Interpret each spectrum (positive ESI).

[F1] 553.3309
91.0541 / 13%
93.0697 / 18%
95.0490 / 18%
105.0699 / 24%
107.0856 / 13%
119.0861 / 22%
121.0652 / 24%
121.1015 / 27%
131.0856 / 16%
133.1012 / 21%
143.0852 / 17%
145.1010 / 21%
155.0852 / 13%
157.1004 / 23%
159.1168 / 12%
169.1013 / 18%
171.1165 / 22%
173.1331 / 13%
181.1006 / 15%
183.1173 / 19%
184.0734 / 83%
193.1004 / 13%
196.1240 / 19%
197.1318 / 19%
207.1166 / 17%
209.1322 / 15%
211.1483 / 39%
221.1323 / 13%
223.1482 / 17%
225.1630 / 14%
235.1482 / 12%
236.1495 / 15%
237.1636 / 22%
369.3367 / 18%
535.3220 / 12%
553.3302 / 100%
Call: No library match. Candidate ion formulas, none certain: C37H45O4+ (score 0.78, explains 91%). Assuming C37H45O4+: assigned ions: 535.3220 C37H43O3+, 237.1636 C18H21+, 235.1482 C18H19+, 225.1630 C17H21+, 223.1482 C17H19+, 221.1323 C17H17+, 211.1483 C16H19+, 209.1322 C16H17+, 207.1166 C16H15+, 197.1318 C15H17+, 193.1004 C15H13+, 183.1173 C14H15+, 181.1006 C14H13+, 173.1331 C13H17+, 171.1165 C13H15+, 169.1013 C13H13+, 159.1168 C12H15+, 157.1004 C12H13+, 155.0852 C12H11+, 145.1010 C11H13+, 143.0852 C11H11+, 133.1012 C10H13+, 131.0856 C10H11+, 121.1015 C9H13+, 121.0652 C8H9O+, 119.0861 C9H11+, 107.0856 C8H11+, 105.0699 C8H9+, 95.0490 C6H7O+, 93.0697 C7H9+, 91.0541 C7H7+. Precursor loses H2O to 535.3220. Observed at 15.2 min.

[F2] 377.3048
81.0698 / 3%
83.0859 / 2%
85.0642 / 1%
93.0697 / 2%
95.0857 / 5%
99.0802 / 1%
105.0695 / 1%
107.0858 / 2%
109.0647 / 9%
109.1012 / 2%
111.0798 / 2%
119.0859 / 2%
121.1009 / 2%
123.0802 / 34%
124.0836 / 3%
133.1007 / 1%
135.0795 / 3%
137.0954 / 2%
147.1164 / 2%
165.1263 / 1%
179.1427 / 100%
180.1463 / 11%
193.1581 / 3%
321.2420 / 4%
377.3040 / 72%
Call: Ion C24H41O3+, likely [M+H]+ of C24H40O3; structure open. Observed at 15.4 min.
Possible structures for C24H40O3 [M+H]+ (probability): 0.14 CCCCCc1oc(C=CCCCCCCCCCCC(=O)O)c(C)c1C (in silico); 0.86 something else
Annotated peaks: 95.0857 = C7H11+; 109.0647 = C7H9O+; 123.0802 = C8H11O+; 179.1427 = C12H19O+; 377.3040 = C24H41O3+ (precursor)

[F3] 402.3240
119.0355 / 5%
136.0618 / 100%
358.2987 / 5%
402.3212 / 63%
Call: Ion C23H40N5O+, likely [M+H]+ of C23H39N5O; structure open. Observed at 15.4 min.
Possible structures for C23H39N5O [M+H]+ (probability): 0.20 CCCCCCCCCCCCCCCCCC(=O)Nc1ncnc2nc[nH]c12 (in silico); 0.80 something else
Annotated peaks: 119.0355 = C5H3N4+; 136.0618 = C5H6N5+; 402.3212 = C23H40N5O+ (precursor)

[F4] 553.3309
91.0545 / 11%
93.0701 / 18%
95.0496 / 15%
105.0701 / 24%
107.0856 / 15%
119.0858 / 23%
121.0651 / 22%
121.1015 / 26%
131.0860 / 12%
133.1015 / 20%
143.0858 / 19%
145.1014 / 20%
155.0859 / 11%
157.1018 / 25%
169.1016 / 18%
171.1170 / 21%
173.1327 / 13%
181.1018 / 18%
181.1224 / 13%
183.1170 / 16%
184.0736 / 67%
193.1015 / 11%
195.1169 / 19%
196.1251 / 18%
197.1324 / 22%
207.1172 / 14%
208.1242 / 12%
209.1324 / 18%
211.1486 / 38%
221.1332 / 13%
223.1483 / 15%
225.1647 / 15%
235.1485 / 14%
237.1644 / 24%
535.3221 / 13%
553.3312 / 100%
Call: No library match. Candidate ion formulas, none certain: C37H45O4+ (score 0.77, explains 100%). If right, neutral C37H44O4, [M+H]+. Assuming C37H45O4+: peaks explained: 535.3221 C37H43O3+, 237.1644 C18H21+, 235.1485 C18H19+, 225.1647 C17H21+, 223.1483 C17H19+, 221.1332 C17H17+, 211.1486 C16H19+, 209.1324 C16H17+, 207.1172 C16H15+, 197.1324 C15H17+, 195.1169 C15H15+, 193.1015 C15H13+, 183.1170 C14H15+, 181.1224 C11H17O2+, 181.1018 C14H13+, 173.1327 C13H17+, 171.1170 C13H15+, 169.1016 C13H13+, 157.1018 C12H13+, 155.0859 C12H11+, 145.1014 C11H13+, 143.0858 C11H11+, 133.1015 C10H13+, 131.0860 C10H11+, 121.1015 C9H13+, 121.0651 C8H9O+, 119.0858 C9H11+, 107.0856 C8H11+, 105.0701 C8H9+, 95.0496 C6H7O+, 93.0701 C7H9+, 91.0545 C7H7+. Precursor loses H2O to 535.3221. Observed at 15.4 min.

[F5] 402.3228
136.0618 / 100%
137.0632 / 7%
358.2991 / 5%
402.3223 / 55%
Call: Ion C23H40N5O+, likely [M+H]+ of C23H39N5O; structure open. Observed at 15.4 min.
Possible structures for C23H39N5O [M+H]+ (probability): 0.20 CCCCCCCCCCCCCCCCCC(=O)Nc1ncnc2nc[nH]c12 (in silico); 0.80 something else
Annotated peaks: 136.0618 = C5H6N5+; 402.3223 = C23H40N5O+ (precursor)

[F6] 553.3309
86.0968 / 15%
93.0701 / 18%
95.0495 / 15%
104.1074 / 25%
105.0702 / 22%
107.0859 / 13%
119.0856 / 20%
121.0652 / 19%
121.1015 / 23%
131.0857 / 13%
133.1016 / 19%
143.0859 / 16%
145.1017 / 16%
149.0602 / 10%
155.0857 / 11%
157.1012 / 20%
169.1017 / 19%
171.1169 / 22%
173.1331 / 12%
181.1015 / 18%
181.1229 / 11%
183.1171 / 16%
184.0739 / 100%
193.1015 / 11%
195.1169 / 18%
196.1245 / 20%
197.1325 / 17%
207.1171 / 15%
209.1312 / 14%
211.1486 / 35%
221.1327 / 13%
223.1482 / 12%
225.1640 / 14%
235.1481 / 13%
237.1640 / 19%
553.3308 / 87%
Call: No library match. No formula scored well. Low-mass fragments fit 173.1331 C13H17+, 171.1169 C13H15+, 169.1017 C13H13+, 157.1012 C12H13+, 155.0857 C12H11+, 145.1017 C11H13+, 143.0859 C11H11+, 133.1016 C10H13+, 131.0857 C10H11+, 121.1015 C9H13+, 121.0652 C8H9O+, 119.0856 C9H11+, 107.0859 C8H11+, 105.0702 C8H9+, 104.1074 C5H14NO+, 95.0495 C6H7O+, 93.0701 C7H9+, 86.0968 C5H12N+. Observed at 15.4 min.

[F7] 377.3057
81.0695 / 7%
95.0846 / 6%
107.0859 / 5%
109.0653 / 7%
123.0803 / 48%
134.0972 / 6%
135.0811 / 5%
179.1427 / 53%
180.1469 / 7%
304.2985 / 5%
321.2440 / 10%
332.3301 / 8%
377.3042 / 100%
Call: Best ion formula, uncertain: C24H41O3+. Observed at 15.6 min.
Annotated peaks: 81.0695 = C6H9+; 95.0846 = C7H11+; 107.0859 = C8H11+; 109.0653 = C7H9O+; 123.0803 = C8H11O+; 135.0811 = C9H11O+; 179.1427 = C12H19O+; 321.2440 = C20H33O3+; 377.3042 = C24H41O3+ (precursor)

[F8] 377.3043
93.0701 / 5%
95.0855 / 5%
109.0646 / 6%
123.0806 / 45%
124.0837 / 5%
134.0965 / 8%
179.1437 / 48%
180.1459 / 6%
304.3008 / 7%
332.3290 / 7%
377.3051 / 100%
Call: Best ion formula, uncertain: C24H41O3+. Observed at 15.6 min.
Annotated peaks: 93.0701 = C7H9+; 95.0855 = C7H11+; 109.0646 = C7H9O+; 123.0806 = C8H11O+; 179.1437 = C12H19O+; 377.3051 = C24H41O3+ (precursor)

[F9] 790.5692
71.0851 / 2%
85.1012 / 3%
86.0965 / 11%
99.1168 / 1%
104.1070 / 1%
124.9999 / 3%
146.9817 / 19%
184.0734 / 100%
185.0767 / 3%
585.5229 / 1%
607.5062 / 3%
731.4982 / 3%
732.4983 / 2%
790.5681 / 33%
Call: Best ion formula, uncertain: C44H82NNaO7P+. Likely class: Glycerophospholipids. Observed at 15.7 min.
Annotated peaks: 86.0965 = C5H12N+; 146.9817 = C2H5NaO4P+; 790.5681 = C44H82NNaO7P+ (precursor)

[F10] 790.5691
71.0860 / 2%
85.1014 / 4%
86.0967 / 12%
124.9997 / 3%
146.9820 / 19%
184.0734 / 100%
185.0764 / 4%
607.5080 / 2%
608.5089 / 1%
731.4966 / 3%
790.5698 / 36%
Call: Best ion formula, uncertain: C44H82NNaO7P+. Likely class: Glycerophospholipids. Observed at 15.7 min.
Annotated peaks: 86.0967 = C5H12N+; 146.9820 = C2H5NaO4P+; 790.5698 = C44H82NNaO7P+ (precursor)

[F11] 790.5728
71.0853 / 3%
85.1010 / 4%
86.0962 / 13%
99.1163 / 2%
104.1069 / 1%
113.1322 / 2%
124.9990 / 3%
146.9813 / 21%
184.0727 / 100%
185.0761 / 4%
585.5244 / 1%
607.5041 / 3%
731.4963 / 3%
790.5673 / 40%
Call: Best ion formula, uncertain: C44H82NNaO7P+. Likely class: Glycerophospholipids. Observed at 15.8 min.
Annotated peaks: 85.1010 = C6H13+; 86.0962 = C5H12N+; 146.9813 = C2H5NaO4P+; 790.5673 = C44H82NNaO7P+ (precursor)

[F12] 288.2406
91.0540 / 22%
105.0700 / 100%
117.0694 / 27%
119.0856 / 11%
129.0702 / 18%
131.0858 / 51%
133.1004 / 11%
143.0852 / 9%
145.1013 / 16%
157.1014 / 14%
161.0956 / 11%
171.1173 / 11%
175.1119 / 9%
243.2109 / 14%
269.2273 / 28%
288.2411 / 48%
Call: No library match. No formula scored well. Observed at 15.8 min.

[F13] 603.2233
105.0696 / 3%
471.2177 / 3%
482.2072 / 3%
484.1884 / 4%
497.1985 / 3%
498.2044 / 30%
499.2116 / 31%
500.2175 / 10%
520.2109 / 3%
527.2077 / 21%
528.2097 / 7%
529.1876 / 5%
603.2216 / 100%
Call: Best ion formula, uncertain: C35H31N4O6+. Observed at 15.9 min.

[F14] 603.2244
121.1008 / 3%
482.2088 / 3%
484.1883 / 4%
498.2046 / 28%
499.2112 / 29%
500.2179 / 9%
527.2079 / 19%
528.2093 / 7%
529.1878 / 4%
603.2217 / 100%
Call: Best ion formula, uncertain: C35H31N4O6+. Observed at 15.9 min.
Possible structures for C35H30N4O6 [M+H]+ (probability): 0.46 C=CC1=C(C)C2=NC1=CC1=C(C)C3=C(O)C(O)(C(=O)OC)C(=C4N=C(C=c5[nH]c(c(C=C)c5C)=C2)C(C)=C4C=CC(=O)O)C3=N1; 0.54 something else
Annotated peaks: 121.1008 = C9H13+; 482.2088 = C29H28N3O4+; 527.2079 = C33H27N4O3+; 529.1878 = C32H25N4O4+; 603.2217 = C35H31N4O6+ (precursor)

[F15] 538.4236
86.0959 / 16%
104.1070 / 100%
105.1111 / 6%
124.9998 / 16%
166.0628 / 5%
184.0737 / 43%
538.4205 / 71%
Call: Ion C28H61NO6P+, likely [M+H]+ of C28H60NO6P; structure open. Likely class: Glycerophospholipids. Observed at 16.0 min.
Annotated peaks: 86.0959 = C5H12N+; 104.1070 = C5H14NO+; 124.9998 = C2H6O4P+; 166.0628 = C5H13NO3P+; 538.4205 = C28H61NO6P+ (precursor)

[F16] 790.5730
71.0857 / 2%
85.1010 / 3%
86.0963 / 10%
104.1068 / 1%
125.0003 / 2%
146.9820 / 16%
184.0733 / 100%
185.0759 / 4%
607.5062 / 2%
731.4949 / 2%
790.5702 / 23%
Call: Best ion formula, uncertain: C44H82NNaO7P+. Likely class: Glycerophospholipids. Observed at 16.0 min.
Annotated peaks: 86.0963 = C5H12N+; 146.9820 = C2H5NaO4P+; 790.5702 = C44H82NNaO7P+ (precursor)

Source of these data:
Species: Orbicella faveolata
Mass spectrometer: impact II
Preparation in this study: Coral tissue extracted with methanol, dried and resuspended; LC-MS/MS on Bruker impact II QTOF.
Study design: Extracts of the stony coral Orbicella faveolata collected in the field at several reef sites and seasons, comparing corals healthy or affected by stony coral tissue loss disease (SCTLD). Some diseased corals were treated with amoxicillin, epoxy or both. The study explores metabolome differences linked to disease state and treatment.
Health: healthy (SCTLD absent)
Material: coral tissue extract
Time: Winter
Setting: ECA
Project: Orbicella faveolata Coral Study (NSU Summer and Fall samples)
